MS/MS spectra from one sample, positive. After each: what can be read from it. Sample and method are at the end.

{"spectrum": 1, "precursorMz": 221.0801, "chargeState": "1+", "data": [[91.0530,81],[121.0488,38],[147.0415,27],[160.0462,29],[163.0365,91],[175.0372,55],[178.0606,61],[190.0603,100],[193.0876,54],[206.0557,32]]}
Neutral losses: C2H6O to 175.0372.

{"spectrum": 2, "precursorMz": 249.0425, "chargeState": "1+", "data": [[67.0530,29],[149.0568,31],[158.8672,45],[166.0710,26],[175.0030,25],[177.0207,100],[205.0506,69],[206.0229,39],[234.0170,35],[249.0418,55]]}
Tentative composition C12H10ClN2O2+.

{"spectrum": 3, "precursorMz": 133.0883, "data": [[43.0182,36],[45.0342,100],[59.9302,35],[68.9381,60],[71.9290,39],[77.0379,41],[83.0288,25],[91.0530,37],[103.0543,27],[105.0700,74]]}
By mass alone: 105.0700 C8H9+, 103.0543 C8H7+, 43.0182 C2H3O+.

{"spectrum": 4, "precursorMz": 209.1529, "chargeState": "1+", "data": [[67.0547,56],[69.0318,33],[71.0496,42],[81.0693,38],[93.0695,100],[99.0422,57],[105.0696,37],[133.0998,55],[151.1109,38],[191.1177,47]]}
Tentative composition C13H21O2+. This spectrum alone may not be enough to confirm it.

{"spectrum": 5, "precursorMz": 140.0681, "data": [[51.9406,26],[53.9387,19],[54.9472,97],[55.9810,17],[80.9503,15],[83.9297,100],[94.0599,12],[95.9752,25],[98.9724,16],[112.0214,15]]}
Reads as inorganic or metal-containing ion.

{"spectrum": 6, "precursorMz": 109.1009, "chargeState": "1+", "data": [[41.0379,32,"C3H5+ loss of C5H8"],[42.0342,16],[53.0395,80,"C4H5+ loss of C4H8"],[54.9380,18],[55.0540,31,"C4H7+ loss of C4H6"],[65.0386,59,"C5H5+ loss of C3H8"],[67.0544,100,"C5H7+ loss of C3H6"],[79.0510,17],[92.0500,68],[94.0589,14]]}
Tentative composition C8H13+. This spectrum alone may not be enough to confirm it.

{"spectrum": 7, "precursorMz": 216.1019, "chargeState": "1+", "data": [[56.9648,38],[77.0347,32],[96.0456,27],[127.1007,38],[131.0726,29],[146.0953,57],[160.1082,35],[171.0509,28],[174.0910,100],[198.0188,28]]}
C13H14NO2+; most likely C13H13NO2 as [M+H]+. No structure assigned.

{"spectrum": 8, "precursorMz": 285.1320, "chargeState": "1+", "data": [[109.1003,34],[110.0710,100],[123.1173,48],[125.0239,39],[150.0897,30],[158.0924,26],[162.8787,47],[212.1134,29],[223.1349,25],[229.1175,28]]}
Neutral losses: C6H8O6 to 109.1003. By mass alone: 158.0924 C6H12N3O2+, 110.0710 C5H8N3+. Often a marker: 110.0710 (histidine immonium); isomers are possible.

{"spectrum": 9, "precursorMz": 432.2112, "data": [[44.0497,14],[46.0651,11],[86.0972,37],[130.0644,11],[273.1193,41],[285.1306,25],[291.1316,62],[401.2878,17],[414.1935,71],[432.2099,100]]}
By mass alone: 46.0651 C2H8N+, 44.0497 C2H6N+.

{"spectrum": 10, "precursorMz": 123.1165, "chargeState": "1+", "data": [[41.0392,21,"C3H5+ loss of C6H10"],[43.0185,23],[55.0546,19,"C4H7+ loss of C5H8"],[55.9345,23],[62.9830,18],[65.0390,22,"C5H5+ loss of C4H10"],[67.0546,39,"C5H7+ loss of C4H8"],[79.0541,45,"C6H7+ loss of C3H8"],[81.0696,56,"C6H9+ loss of C3H6"],[81.9374,100]]}
Tentative composition C9H15+.

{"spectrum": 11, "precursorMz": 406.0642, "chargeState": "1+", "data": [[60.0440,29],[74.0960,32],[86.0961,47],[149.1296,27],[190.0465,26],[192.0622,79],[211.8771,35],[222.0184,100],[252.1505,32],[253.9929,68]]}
Tentatively Pantoprazole, COc1ccnc(CS(=O)c2nc3cc(OC(F)F)ccc3[nH]2)c1OC (C16H15F2N3O4S, [M+Na]+).

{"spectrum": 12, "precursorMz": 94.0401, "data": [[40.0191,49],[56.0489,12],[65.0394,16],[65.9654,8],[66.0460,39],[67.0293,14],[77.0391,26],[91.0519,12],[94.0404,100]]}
Tentative composition C4H4N3+. This spectrum alone may not be enough to confirm it.

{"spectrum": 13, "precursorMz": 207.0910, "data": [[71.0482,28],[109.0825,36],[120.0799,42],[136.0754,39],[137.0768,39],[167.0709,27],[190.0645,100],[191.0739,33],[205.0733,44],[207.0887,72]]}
Neutral losses: NH3 to 190.0645.

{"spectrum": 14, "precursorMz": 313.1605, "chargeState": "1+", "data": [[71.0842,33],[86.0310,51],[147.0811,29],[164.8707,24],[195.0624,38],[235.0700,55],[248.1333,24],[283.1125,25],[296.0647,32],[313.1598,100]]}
Unassigned.

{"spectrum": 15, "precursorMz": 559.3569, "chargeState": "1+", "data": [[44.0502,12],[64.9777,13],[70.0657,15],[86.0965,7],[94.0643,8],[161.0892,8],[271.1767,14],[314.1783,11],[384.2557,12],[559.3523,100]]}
By mass alone: 86.0965 C5H12N+. Often a marker: 86.0965 (leucine or isoleucine immonium); isomers are possible.

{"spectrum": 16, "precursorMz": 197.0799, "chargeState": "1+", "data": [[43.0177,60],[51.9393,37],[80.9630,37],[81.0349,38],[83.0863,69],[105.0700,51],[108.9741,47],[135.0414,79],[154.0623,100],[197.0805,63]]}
By mass alone: 105.0700 C8H9+, 43.0177 C2H3O+.

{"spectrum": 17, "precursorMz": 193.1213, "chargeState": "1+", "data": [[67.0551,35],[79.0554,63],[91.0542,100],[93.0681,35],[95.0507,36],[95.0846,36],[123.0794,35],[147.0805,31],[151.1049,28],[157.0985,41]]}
By mass alone: 91.0542 C7H7+. Often a marker: 91.0542 (benzyl or tropylium); isomers are possible.

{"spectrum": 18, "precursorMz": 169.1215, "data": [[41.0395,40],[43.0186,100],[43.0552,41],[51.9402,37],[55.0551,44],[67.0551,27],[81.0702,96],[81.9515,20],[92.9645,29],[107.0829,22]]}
By mass alone: 81.0702 C6H9+.

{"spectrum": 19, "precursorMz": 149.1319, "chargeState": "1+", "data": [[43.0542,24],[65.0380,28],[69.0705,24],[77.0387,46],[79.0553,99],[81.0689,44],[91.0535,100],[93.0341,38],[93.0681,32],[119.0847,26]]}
Tentative composition C11H17+. A better scan would help confirm this.

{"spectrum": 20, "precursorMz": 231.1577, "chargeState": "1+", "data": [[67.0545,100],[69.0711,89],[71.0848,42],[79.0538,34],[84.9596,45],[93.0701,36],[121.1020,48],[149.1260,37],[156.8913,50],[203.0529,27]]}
By mass alone: 67.0545 C5H7+.

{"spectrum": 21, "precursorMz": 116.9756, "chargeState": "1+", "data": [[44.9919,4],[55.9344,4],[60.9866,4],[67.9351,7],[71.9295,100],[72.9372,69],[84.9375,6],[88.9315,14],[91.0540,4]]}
Reads as inorganic or metal-containing ion.

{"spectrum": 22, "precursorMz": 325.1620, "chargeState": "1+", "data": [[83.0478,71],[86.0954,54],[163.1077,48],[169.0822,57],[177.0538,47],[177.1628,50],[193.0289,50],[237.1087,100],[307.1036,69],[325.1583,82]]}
By mass alone: 163.1077 C6H15N2O3+.

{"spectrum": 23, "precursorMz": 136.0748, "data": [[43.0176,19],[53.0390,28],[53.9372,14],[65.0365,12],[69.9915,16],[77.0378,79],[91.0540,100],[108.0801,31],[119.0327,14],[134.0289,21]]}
Neutral losses: CO to 108.0801, CH3NO to 91.0540. By mass alone: 91.0540 C7H7+, 43.0176 C2H3O+. Often a marker: 91.0540 (benzyl or tropylium); isomers are possible.

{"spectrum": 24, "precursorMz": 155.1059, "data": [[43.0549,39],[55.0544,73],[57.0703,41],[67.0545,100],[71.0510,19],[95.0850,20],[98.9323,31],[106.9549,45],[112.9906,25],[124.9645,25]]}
Neutral losses: C2H4O2 to 95.0850. By mass alone: 95.0850 C7H11+, 67.0545 C5H7+, 55.0544 C4H7+.

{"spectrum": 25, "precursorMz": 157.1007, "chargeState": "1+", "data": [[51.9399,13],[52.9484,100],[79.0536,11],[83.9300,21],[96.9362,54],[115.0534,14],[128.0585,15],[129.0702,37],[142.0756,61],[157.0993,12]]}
Tentative composition C12H13+. This spectrum alone may not be enough to confirm it. Much of the strong signal is not assigned to this ion.

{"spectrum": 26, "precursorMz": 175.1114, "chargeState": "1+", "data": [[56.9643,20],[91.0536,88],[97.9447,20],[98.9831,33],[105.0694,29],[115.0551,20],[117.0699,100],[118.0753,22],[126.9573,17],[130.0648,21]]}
By mass alone: 130.0648 C9H8N+, 117.0699 C9H9+, 105.0694 C8H9+. Often a marker: 130.0648 (indole methylene); isomers are possible.

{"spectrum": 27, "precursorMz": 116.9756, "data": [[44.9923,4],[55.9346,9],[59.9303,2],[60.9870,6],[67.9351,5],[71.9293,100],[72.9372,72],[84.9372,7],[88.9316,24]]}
Reads as inorganic or metal-containing ion.

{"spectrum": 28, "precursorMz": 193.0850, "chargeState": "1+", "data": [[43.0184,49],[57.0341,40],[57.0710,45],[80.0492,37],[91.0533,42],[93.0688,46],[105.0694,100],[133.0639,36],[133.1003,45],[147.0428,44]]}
Neutral losses: C2H6O to 147.0428, C2H4O2 to 133.0639. By mass alone: 105.0694 C8H9+.

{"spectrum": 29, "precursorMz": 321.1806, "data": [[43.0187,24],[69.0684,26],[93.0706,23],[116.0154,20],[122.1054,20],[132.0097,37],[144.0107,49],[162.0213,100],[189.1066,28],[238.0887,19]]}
Not annotated.

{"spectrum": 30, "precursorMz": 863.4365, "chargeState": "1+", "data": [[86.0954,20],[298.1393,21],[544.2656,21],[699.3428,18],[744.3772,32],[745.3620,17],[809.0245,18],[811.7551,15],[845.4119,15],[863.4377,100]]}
Unknown.

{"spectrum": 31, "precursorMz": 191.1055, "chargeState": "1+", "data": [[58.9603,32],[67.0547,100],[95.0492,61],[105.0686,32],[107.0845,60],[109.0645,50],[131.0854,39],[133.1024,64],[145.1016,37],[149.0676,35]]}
By mass alone: 131.0854 C10H11+, 109.0645 C7H9O+, 95.0492 C6H7O+.

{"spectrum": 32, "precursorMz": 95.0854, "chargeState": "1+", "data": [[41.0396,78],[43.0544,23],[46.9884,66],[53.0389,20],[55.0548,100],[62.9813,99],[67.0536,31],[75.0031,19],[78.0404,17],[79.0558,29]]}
Tentative composition C7H11+. This spectrum alone may not be enough to confirm it.

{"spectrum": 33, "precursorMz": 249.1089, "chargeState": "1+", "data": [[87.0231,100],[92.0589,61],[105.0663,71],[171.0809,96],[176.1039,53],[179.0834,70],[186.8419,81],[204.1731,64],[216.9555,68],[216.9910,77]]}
No confident match or formula.

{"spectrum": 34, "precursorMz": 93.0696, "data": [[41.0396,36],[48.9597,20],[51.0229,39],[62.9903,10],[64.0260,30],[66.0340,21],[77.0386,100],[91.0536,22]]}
Tentative composition C7H9+. This spectrum alone may not be enough to confirm it.

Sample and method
Organism or sample type: Homo sapiens
Mass spectrometer: 6545 Q-TOF LC/MS
Study: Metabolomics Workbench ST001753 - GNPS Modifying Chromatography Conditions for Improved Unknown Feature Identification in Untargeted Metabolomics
